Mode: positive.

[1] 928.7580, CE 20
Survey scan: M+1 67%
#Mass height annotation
613.482 100.00 C39H65O5+
615.498 90.19 C39H67O5+
601.518 75.29 C39H69O4+
491.372 69.97 C30H51O5+
895.736 52.05
771.611 47.24 C48H83O7+
277.217 31.76 C18H29O2+
599.501 30.83 C39H67O4+
614.484 24.33
877.730 23.84
616.499 21.34
492.379 16.69 C30H52O5+•
772.608 14.83 C47H82NO7+
489.348 14.73 C29H47NO5+•
602.523 13.90
493.384 11.33 C37H49+
151.112 10.96 C10H15O+
339.287 10.90
896.732 9.39 C56H98NO7+ (loss of CH4O)
489.369 9.28
617.511 8.39 C39H69O5+
631.488 7.81
Interpretation: Ion C57H102NO8+, likely [M+NH4]+ of C57H98O8; structure open. Elutes at 372 s.

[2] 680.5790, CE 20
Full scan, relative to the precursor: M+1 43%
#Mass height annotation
381.300 100.00 C23H41O4+
379.283 60.16 C23H39O4+
382.303 38.94
381.277 30.66
603.529 29.83
383.305 23.06
380.291 14.84 C23H40O4+•
383.322 14.17
121.097 12.37
265.252 9.32 C18H33O+
604.526 7.99
384.317 7.55
109.099 6.40
151.141 5.65
175.144 5.31
267.267 5.18
123.117 4.19 C9H15+
383.006 4.19
111.115 4.06
263.239 4.04
148.126 3.24
263.250 3.12
Interpretation: Best ion formula, uncertain: C41H78NO6+. Elutes at 372 s.

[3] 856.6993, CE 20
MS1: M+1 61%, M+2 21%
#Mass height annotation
397.381 100.00 C29H49+
398.384 32.69
147.117 7.29 C11H15+
161.133 6.77 C12H17+
135.117 5.62 C10H15+
601.528 4.21
175.149 3.54
557.400 3.28
243.204 3.20
Interpretation: Tentatively CCCCCC=CCC=CCCCCCCCC(=O)OCC1OC(OC2CCC3(C)C(=CCC4C3CCC3(C)C(C(C)CCC(CC)C(C)C)CCC43)C2)C(O)C(O)C1O or a related isomer (C53H90O7, [M+NH4]+). Elutes at 372 s.
Ranked candidates for C53H90O7 [M+NH4]+: 62% CCCCCC=CCC=CCCCCCCCC(=O)OCC1OC(OC2CCC3(C)C(=CCC4C3CCC3(C)C(C(C)CCC(CC)C(C)C)CCC43)C2)C(O)C(O)C1O; 9% CCCCCC=CCC=CCCCCCCCC(=O)OC1C(O)C(CO)OC(OC2CCC3(C)C(=CCC4C3CCC3(C)C(C(C)CCC(CC)C(C)C)CCC43)C2)C1O; 29% none of these

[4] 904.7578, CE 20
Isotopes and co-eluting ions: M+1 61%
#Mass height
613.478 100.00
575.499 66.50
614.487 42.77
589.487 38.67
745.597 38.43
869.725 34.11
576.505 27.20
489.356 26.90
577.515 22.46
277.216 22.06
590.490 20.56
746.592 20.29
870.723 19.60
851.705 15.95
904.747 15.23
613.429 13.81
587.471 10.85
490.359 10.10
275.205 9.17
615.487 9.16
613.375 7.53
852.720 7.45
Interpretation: Composition C55H102NO8+; not identified further. Elutes at 373 s.

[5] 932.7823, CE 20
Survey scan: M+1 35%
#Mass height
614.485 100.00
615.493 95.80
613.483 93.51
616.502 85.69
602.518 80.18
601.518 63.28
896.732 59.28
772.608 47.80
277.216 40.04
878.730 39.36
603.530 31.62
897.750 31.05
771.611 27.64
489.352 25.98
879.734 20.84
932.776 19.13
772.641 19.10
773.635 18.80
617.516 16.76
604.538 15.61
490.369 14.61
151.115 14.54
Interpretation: Composition C57H106NO8+; not identified further. A better scan would help confirm this. Elutes at 373 s.

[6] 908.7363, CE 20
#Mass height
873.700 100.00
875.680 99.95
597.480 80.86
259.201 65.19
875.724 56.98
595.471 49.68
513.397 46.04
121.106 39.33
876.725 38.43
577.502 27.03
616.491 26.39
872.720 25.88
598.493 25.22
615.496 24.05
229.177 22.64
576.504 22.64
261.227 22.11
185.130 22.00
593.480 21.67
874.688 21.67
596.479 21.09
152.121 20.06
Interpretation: Composition C57H98NO7+; not identified further. A better scan would help confirm this. Elutes at 373 s.

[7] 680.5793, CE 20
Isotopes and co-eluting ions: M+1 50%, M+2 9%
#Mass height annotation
379.285 100.00 C23H39O4+
381.299 38.70 C23H41O4+
383.311 37.96
603.519 21.84 C38H69NO4+•
603.552 17.13 C36H75O6+ (loss of C5H3N)
109.100 16.66
380.293 13.89 C23H40O4+•
165.157 12.17
263.239 11.48 C18H31O+
373.029 11.05
680.577 10.52 C41H78NO6+ (precursor)
384.321 9.26
604.552 8.46 C35H74NO6+ (loss of C6H4)
246.236 8.20
509.467 8.11
123.115 7.86
381.341 6.82
308.256 6.56
245.233 6.46
137.132 6.38 C10H17+
207.183 5.44
385.312 5.35
Interpretation: Best ion formula, uncertain: C41H78NO6+. Elutes at 373 s.

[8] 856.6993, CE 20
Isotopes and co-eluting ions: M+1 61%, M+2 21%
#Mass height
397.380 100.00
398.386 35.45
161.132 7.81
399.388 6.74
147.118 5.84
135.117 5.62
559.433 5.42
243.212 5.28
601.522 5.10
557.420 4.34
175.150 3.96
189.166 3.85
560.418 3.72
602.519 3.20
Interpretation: Composition C53H94NO7+; not identified further. A better scan would help confirm this. Elutes at 373 s.

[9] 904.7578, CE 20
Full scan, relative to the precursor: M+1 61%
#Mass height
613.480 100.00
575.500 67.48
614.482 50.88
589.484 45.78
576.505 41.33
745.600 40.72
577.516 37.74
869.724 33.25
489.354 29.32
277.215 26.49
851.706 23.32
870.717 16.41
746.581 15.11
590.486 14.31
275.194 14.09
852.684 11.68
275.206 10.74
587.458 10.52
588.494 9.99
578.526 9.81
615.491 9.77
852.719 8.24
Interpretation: Best ion formula, uncertain: C55H102NO8+. A better scan would help confirm this. Elutes at 373 s.

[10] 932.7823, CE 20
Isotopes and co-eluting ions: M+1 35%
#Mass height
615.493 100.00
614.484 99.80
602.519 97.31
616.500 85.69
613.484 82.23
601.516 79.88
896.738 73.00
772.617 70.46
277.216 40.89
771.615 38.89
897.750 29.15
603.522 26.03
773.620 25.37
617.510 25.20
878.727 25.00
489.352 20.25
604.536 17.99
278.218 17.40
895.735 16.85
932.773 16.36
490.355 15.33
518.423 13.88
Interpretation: Composition C57H106NO8+; not identified further. A better scan would help confirm this. Elutes at 374 s.

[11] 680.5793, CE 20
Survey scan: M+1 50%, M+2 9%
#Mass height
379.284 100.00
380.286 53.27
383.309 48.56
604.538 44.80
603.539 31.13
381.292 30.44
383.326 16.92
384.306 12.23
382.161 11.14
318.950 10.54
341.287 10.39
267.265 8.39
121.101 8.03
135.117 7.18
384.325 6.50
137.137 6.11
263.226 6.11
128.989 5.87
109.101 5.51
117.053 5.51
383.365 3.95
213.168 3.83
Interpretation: Best ion formula, uncertain: C41H78NO6+. Elutes at 374 s.

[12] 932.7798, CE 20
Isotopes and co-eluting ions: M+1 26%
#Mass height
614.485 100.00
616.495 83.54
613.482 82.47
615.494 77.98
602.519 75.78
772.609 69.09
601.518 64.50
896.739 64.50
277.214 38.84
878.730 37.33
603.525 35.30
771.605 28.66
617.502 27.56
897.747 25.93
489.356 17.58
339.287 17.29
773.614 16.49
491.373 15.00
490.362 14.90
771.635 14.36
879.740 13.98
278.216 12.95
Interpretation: Composition C57H104NO8+; not identified further. The selected precursor is its M+2 isotope peak. Elutes at 374 s.

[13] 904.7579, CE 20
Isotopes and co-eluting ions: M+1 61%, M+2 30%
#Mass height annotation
613.476 100.00
575.505 98.10 C37H67O4+
613.504 93.90 C36H69O7+
577.507 84.03
614.480 81.69
587.471 67.68 C37H63O5+
275.199 47.66 C18H27O2+
578.526 39.38
869.707 38.13
589.474 35.99
851.701 28.47
489.365 27.39
870.727 26.10 C55H98O7+•
590.488 23.63 C37H66O5+•
745.607 23.43
589.499 23.24
277.201 22.29 C14H29O5+
277.219 21.70
577.553 21.39 C38H73O3+
219.172 20.28
588.470 19.35
145.102 18.27
Interpretation: Best ion formula, uncertain: C55H102NO8+. Elutes at 375 s.

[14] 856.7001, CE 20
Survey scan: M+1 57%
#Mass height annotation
397.382 100.00 C29H49+
398.384 36.25
601.520 9.70 C39H69O4+
557.421 6.77 C35H57O5+
161.133 6.56 C12H17+
147.119 6.21
261.266 4.74
135.118 4.14 C10H15+
399.396 3.87
221.150 3.82
559.431 3.62
243.208 3.20
Interpretation: Tentatively CCCCCCC=CCC=CCCCCCCC(=O)OCC1OC(OC2CCC3(C)C(=CCC4C3CCC3(C)C(C(C)CCC(CC)C(C)C)CCC43)C2)C(O)C(O)C1O or a related isomer (C53H90O7, [M+NH4]+). A better scan would help confirm this. Elutes at 375 s.
Ranked candidates for C53H90O7 [M+NH4]+: 30% CCCCCC=CCC=CCCCCCCCC(=O)OCC1OC(OC2CCC3(C)C(=CCC4C3CCC3(C)C(C(C)CCC(CC)C(C)C)CCC43)C2)C(O)C(O)C1O; 6% CCCCCCC=CCC=CCCCCCCCC(=O)OCC1OC(OC2CCC3(C)C(=CCC4C3CCC3(C)C(C(C)CCC(C)C(C)C)CCC43)C2)C(O)C(O)C1O; 4% CCCCCCC=CCC=CCCCCCCC(=O)OCC1OC(OC2CCC3(C)C(=CCC4C3CCC3(C)C(C(C)CCC(CC)C(C)C)CCC43)C2)C(O)C(O)C1O; 3% CCCCCCCCCC=CCCCCCCCC(=O)OCC1OC(OC2CCC3(C)C(=CCC4C3CCC3(C)C(C(C)C=CC(C)C(C)C)CCC43)C2)C(O)C(O)C1O; 57% none of these

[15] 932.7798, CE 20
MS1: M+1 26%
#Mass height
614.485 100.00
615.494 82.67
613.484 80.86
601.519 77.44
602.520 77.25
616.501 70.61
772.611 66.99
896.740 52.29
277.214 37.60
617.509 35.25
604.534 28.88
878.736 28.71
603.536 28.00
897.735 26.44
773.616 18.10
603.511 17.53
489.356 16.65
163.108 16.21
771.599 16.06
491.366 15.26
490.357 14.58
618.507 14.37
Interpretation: Composition C57H104NO8+; not identified further. The selected precursor is its M+2 isotope peak. Elutes at 375 s.

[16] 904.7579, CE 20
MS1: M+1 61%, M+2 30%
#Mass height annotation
613.474 100.00
577.522 65.09 C37H69O4+
275.200 57.57 C18H27O2+
587.470 52.00 C37H63O5+
614.501 41.80 C35H68NO7+
575.506 30.47 C37H67O4+
614.461 27.39 C34H64NO8+
578.525 25.98
869.717 22.02
851.706 21.20
588.473 20.73
219.173 18.65 C15H23O+
611.444 16.24
870.735 15.70 C55H98O7+•
904.753 15.58 C55H102NO8+ (precursor)
611.473 14.59 C35H65NO7+•
145.062 13.20
745.568 12.88
277.220 12.59
173.129 12.14
135.116 11.36 C10H15+
589.493 11.31
Interpretation: Composition C55H102NO8+; not identified further. Class: Glycerolipids. A better scan would help confirm this. Elutes at 376 s.

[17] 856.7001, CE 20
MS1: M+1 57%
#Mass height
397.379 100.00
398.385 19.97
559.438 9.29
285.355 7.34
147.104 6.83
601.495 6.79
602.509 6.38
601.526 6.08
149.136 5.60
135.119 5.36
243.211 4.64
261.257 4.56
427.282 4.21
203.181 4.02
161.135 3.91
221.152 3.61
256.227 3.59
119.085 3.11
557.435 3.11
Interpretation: Best ion formula, uncertain: C53H94NO7+. A better scan would help confirm this. Elutes at 376 s.

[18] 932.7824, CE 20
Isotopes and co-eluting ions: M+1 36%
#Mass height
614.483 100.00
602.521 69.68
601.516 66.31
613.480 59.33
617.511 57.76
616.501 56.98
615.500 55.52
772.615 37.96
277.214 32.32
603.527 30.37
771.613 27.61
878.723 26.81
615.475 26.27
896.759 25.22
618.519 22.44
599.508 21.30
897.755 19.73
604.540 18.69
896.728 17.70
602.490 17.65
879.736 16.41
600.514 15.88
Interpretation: Composition C57H106NO8+; not identified further. A better scan would help confirm this. Elutes at 377 s.

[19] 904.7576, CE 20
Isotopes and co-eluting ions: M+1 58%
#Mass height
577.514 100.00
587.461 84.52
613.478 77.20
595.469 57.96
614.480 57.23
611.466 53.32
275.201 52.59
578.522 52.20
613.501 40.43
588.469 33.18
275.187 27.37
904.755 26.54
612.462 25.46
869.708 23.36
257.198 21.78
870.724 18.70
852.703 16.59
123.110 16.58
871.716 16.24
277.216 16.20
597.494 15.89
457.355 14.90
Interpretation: Composition C55H102NO8+; not identified further. A better scan would help confirm this. Elutes at 377 s.

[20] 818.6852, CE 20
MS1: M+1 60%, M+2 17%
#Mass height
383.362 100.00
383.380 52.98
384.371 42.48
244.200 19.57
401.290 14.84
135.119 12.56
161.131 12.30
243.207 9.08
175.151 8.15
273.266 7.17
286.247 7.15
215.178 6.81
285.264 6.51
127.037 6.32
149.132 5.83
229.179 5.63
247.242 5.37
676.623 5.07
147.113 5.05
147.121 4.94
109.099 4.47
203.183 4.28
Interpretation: Best ion formula, uncertain: C50H92NO7+. A better scan would help confirm this. Much of the strong signal is not assigned to this ion. Elutes at 377 s.

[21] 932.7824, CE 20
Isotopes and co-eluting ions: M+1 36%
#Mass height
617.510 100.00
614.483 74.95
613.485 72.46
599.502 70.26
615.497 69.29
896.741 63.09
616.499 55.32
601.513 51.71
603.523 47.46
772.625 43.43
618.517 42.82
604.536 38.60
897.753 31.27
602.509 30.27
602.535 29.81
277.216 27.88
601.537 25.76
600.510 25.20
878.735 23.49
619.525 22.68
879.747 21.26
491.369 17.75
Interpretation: Composition C57H104NO8+; not identified further. The selected precursor is its M+2 isotope peak. Elutes at 377 s.

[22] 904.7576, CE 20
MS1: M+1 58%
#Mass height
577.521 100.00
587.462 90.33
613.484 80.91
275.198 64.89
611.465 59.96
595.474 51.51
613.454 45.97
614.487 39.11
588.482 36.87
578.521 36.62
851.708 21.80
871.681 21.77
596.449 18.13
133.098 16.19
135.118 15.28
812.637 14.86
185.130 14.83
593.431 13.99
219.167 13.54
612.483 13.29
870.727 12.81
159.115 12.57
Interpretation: Composition C55H102NO8+; not identified further. A better scan would help confirm this. Elutes at 378 s.

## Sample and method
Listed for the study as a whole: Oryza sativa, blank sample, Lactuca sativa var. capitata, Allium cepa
MS platform: Waters Xevo G2 Q-Tof
Sample: cultivar: Kurofune edamame; organism: Glycine max; tissue: seed
Study: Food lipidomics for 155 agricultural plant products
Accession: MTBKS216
